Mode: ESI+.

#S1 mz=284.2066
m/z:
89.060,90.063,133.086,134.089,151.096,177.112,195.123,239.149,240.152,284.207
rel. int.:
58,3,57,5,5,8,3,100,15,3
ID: [M+NH4]+ of C12H26O6; best candidate, uncertain: 3,6,9,12,15-Pentaoxaheptadecan-1-ol, CCOCCOCCOCCOCCOCCO. Estimated probability 0.55. Eluted at 1.0 min.
Fragment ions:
  89.060: C4H9O2+
  133.086: C6H13O3+
  151.096: C6H15O4+
  239.149: C10H23O6+ loss of C2H7N
  284.207: C12H30NO6+ (precursor)
Candidates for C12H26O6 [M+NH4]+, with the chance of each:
  3,6,9,12,15-Pentaoxaheptadecan-1-ol, CCOCCOCCOCCOCCOCCO: 0.55
  other: 0.45

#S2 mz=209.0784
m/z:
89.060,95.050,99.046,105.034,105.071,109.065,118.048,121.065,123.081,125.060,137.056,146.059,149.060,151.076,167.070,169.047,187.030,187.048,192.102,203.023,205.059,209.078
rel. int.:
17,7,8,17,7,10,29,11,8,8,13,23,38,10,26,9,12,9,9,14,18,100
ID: By mass alone: 125.060 C7H9O2+, 109.065 C7H9O+, 95.050 C6H7O+, 89.060 C4H9O2+. Eluted at 1.0 min.

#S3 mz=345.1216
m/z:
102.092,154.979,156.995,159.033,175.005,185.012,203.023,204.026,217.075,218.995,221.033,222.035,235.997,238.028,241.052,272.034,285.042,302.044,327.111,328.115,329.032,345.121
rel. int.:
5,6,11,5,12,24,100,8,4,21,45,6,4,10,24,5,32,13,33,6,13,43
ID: Losses from the precursor: H2O to 327.111. By mass alone: 102.092 C5H12NO+. Eluted at 1.0 min.

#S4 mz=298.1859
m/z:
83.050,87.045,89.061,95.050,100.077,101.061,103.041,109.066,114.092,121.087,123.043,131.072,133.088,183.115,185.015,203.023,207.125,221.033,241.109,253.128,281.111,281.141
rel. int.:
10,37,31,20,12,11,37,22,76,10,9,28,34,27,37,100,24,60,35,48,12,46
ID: The ion is C12H28NO7+. A better scan would help confirm this. Eluted at 1.0 min.

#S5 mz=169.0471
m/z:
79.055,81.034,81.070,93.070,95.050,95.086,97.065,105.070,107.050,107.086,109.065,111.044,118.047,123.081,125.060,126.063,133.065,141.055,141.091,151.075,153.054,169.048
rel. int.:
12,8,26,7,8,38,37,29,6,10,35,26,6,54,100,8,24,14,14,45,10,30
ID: C6H10NaO4+; most likely C6H10O4 as [M+Na]+. No structure assigned. Eluted at 1.0 min.

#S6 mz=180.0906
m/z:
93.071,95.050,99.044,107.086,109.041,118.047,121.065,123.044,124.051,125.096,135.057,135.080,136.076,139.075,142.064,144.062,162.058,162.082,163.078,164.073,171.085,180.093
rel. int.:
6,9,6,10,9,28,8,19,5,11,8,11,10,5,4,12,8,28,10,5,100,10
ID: By mass alone: 136.076 C8H10NO+, 135.080 C9H11O+, 123.044 C7H7O2+, 121.065 C8H9O+, 107.086 C8H11+. Eluted at 1.0 min.

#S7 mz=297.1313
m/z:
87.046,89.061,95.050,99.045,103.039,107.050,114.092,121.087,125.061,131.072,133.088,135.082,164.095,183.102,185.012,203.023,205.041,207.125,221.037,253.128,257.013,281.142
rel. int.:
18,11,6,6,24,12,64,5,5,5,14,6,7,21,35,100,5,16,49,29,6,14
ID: By mass alone: 114.092 C6H12NO+, 103.039 C4H7O3+. Eluted at 1.0 min.

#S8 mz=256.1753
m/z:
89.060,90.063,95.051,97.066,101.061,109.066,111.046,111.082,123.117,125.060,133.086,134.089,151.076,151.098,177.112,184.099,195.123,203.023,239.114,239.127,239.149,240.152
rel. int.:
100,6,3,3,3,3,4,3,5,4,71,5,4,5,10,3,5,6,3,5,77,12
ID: [M+NH4]+ of C10H22O6, probably pentaethylene glycol, OCCOCCOCCOCCOCCO. Estimated probability 0.88. Eluted at 1.0 min.
Fragment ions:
  89.060: C4H9O2+ (*CCOCCO)
  123.117: C9H15+
  125.060: C7H9O2+
  133.086: C6H13O3+ (*CCOCCOCCO)
  177.112: C8H17O4+ (*CCOCCOCCOCCO)
  195.123: C8H19O5+ (*OCCOCCOCCOCCO)
  239.149: C10H23O6+ loss of NH3
Candidates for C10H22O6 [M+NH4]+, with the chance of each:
  pentaethylene glycol, OCCOCCOCCOCCOCCO: 0.88
  other: 0.12

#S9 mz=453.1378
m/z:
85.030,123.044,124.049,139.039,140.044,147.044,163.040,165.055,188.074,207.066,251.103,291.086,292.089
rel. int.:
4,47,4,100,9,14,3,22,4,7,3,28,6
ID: Tentatively Catechin 7-O-glucopyranoside, OCC1OC(Oc2cc(O)c3c(c2)OC(c2ccc(O)c(O)c2)C(O)C3)C(O)C(O)C1O or a related isomer (C21H24O11, [M+H]+). Estimated probability 0.50. Eluted at 1.0 min.
Fragment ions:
  123.044: C7H7O2+
  139.039: C7H7O3+
  147.044: C9H7O2+
  165.055: C9H9O3+
  207.066: C11H11O4+
  291.086: C15H15O6+
Candidates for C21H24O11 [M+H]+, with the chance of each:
  Catechin 7-O-glucopyranoside, OCC1OC(Oc2cc(O)c3c(c2)OC(c2ccc(O)c(O)c2)C(O)C3)C(O)C(O)C1O: 0.50
  Catechin-5-O-glucoside, OCC1OC(Oc2cc(O)cc3c2CC(O)C(c2ccc(O)c(O)c2)O3)C(O)C(O)C1O: 0.17
  Catechin 4'-O-glucopyranoside, OCC1OC(Oc2ccc(C3Oc4cc(O)cc(O)c4CC3O)cc2O)C(O)C(O)C1O: 0.07
  Catechin 3'-glucoside, OCC1OC(Oc2cc(C3Oc4cc(O)cc(O)c4CC3O)ccc2O)C(O)C(O)C1O: 0.05
  other: 0.21

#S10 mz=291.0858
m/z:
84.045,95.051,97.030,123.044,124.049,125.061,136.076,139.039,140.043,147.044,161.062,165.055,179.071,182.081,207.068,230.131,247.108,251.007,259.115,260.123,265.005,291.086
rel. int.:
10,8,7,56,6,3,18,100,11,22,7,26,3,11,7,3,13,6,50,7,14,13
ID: [M+H]+ of C15H14O6, probably epicatechin, Oc1cc(O)c2c(c1)OC(c1ccc(O)c(O)c1)C(O)C2. Likely class: Flavonoids. Estimated probability 0.79. Eluted at 1.0 min.
Fragment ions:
  123.044: C7H7O2+
  139.039: C7H7O3+
  147.044: C9H7O2+
  165.055: C9H9O3+
  291.086: C15H15O6+ (precursor)
Candidates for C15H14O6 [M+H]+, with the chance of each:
  epicatechin, Oc1cc(O)c2c(c1)OC(c1ccc(O)c(O)c1)C(O)C2: 0.79
  Oc1cc(O)c(CC2OC2c2ccc(O)c(O)c2)c(O)c1: 0.03
  other: 0.18

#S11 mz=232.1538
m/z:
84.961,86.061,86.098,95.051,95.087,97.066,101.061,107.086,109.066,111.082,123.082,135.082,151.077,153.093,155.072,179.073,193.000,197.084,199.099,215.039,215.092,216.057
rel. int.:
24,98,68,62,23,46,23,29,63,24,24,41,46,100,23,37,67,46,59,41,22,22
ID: Best ion formula, uncertain: C11H22NO4+. Eluted at 1.0 min.

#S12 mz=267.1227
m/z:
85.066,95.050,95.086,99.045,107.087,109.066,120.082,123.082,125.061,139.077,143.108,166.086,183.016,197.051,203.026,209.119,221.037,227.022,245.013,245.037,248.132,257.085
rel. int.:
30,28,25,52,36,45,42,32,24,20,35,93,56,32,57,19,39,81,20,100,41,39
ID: No annotation. Eluted at 1.0 min.

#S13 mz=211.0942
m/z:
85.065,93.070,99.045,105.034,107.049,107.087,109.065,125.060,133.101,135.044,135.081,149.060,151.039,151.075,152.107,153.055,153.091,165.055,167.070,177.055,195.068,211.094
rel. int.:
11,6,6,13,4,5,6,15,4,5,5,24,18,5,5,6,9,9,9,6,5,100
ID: Best ion formula, uncertain: C9H16NaO4+. This spectrum alone may not be enough to confirm it. Eluted at 1.1 min.

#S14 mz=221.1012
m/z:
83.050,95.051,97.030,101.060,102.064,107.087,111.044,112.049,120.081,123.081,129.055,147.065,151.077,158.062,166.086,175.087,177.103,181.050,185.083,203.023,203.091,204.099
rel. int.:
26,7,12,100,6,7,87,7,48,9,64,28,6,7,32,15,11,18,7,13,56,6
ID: Losses from the precursor: H2O to 203.091. Tentative formulas, best first: C9H17O6+ (51% of fragment height). The first would be C9H16O6 as [M+H]+. If C9H17O6+: fragments: 203.091 C9H15O5+, 147.065 C6H11O4+, 129.055 C6H9O3+, 111.044 C6H7O2+, 101.060 C5H9O2+, 83.050 C5H7O+. Eluted at 1.1 min.

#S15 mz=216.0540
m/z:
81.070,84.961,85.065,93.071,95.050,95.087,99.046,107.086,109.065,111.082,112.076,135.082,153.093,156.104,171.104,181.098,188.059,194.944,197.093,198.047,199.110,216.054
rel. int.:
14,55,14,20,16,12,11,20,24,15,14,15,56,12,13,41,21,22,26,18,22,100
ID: Losses from the precursor: CO to 188.059. By mass alone: 112.076 C6H10NO+, 109.065 C7H9O+, 95.050 C6H7O+, 85.065 C5H9O+, 81.070 C6H9+. Eluted at 1.1 min.

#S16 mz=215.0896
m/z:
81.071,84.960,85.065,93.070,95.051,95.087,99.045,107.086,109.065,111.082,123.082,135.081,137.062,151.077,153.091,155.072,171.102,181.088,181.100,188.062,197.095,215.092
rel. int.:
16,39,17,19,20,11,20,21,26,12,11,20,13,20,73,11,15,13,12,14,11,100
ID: By mass alone: 171.102 C9H15O3+, 85.065 C5H9O+. Eluted at 1.2 min.

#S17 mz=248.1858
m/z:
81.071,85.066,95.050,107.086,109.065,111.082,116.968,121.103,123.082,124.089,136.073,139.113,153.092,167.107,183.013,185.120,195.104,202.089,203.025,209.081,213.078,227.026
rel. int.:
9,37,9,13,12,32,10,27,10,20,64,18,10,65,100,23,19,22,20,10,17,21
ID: Best ion formula, uncertain: C12H26NO4+. Much of the strong signal is not assigned to this ion. Eluted at 1.2 min.

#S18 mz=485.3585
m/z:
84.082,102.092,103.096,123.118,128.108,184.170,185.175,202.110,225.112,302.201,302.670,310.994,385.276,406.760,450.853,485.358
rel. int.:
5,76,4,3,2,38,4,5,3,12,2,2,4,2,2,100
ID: Tentatively CC1(C)CC(OC(=O)CCC(=O)OC2CC(C)(C)N(CCO)C(C)(C)C2)CC(C)(C)N1CCO or a related isomer (C26H48N2O6, [M+H]+). Estimated probability 0.52. Eluted at 1.2 min.
Fragment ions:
  102.092: C5H12NO+
  184.170: C11H22NO+
  225.112: C12H17O4+
  385.276: C25H37O3+
  485.358: C26H49N2O6+ (precursor)
Candidates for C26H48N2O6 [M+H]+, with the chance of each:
  CC1(C)CC(OC(=O)CCC(=O)OC2CC(C)(C)N(CCO)C(C)(C)C2)CC(C)(C)N1CCO: 0.39
  CCON1C(C)(C)CC(OC(=O)CCC(=O)OC2CC(C)(C)N(OCC)C(C)(C)C2)CC1(C)C: 0.06
  other: 0.55

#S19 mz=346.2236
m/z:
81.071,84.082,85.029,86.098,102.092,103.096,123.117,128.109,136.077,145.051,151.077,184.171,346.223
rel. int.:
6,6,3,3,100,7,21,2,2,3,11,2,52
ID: By mass alone: 123.117 C9H15+, 102.092 C5H12NO+. Eluted at 1.2 min.

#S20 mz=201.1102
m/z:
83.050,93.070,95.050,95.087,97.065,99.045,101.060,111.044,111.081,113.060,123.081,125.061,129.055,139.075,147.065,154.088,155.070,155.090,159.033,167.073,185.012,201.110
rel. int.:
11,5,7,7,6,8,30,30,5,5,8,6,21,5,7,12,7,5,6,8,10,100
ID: Possibly a dimer of the ion at 101.060. By mass alone: 155.070 C8H11O3+, 129.055 C6H9O3+. Eluted at 1.2 min.

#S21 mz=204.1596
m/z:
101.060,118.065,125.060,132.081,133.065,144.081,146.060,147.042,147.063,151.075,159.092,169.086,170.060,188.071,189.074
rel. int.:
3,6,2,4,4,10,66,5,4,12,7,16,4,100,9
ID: Best ion formula, uncertain: C10H22NO3+. A better scan would help confirm this. Much of the strong signal is not assigned to this ion. Eluted at 1.2 min.

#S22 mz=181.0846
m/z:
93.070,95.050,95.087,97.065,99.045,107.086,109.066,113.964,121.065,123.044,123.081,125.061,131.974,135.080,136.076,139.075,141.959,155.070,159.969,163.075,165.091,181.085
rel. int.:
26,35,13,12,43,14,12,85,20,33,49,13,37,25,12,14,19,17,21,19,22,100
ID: Losses from the precursor: H2O to 163.075, C2H2O to 139.075, CH2O2 to 135.080. By mass alone: 155.070 C8H11O3+, 136.076 C8H10NO+, 135.080 C9H11O+, 123.044 C7H7O2+, 121.065 C8H9O+, 107.086 C8H11+, 99.045 C5H7O2+, 97.065 C6H9O+, 95.050 C6H7O+, 93.070 C7H9+. Eluted at 1.2 min.

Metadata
Listed for the study as a whole: Homo sapiens, environmental samples
Mass spectrometer: Orbitrap (Q-Exactive)
Study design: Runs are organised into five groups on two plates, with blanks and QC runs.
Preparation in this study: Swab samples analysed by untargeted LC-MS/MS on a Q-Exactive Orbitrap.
Sample metadata: material: swab
MassIVE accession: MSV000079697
